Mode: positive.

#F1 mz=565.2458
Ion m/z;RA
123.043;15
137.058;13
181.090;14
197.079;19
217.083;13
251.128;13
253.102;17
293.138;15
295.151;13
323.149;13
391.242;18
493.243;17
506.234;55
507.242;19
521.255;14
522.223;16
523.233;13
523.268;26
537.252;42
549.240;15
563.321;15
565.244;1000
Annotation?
Best ion formula, uncertain: C33H33N4O5+. (p = 0.66). It comes off at 7.0 min.
Assigned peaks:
565.244 precursor
537.252 C32H33N4O4+ (loss of CO)
523.233 C31H31N4O4+ (loss of C2H2O)
521.255 C32H33N4O3+ (loss of CO2)
507.242 C31H31N4O3+ (loss of C2H2O2)
295.151 C23H19+
253.102 C20H13+
251.128 C14H19O4+
217.083 C8H13N2O5+

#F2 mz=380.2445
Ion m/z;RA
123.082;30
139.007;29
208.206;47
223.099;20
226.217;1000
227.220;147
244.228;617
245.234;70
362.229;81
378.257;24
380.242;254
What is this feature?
C21H34NO5+; most likely C21H33NO5 as [M+H]+. No structure assigned. (p = 0.72). It comes off at 4.5 min.
Assigned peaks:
380.242 precursor
244.228 C14H30NO2+ (loss of C7H4O3)
226.217 C14H28NO+ (loss of C7H6O4)
208.206 C14H26N+ (loss of C7H8O5)

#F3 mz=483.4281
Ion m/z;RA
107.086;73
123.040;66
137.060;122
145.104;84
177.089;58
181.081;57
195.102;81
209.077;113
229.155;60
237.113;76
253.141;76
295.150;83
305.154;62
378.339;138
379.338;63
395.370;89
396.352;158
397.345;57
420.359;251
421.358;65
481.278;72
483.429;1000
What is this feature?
By mass alone: 107.086 C8H11+. No confident formula. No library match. It comes off at 4.9 min.

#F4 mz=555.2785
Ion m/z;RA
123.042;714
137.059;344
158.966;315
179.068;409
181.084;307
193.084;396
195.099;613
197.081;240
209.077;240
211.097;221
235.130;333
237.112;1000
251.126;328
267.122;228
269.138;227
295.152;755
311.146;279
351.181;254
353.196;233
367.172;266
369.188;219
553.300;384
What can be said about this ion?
Candidate ion formulas, none certain: C26H44NaO11+ (score 0.11, explains 86%). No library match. It comes off at 12.1 min.

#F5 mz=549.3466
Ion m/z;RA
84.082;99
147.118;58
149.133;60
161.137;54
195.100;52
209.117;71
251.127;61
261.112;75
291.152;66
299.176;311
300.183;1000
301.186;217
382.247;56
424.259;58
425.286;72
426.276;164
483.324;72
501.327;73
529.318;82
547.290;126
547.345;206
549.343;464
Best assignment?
By mass alone: 149.133 C11H17+, 147.118 C11H15+, 84.082 C5H10N+. No confident formula. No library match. It comes off at 4.7 min.

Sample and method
Organism: Ceratotherium simum simum
Mass spectrometer: maXis
Study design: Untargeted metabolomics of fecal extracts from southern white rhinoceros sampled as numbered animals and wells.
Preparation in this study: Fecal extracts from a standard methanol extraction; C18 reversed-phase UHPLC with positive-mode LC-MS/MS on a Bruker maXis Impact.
Extract: methanol
Material: feces
Method: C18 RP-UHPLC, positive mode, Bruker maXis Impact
Data set: SD Zoo - TheWilds - Maxis
Accession: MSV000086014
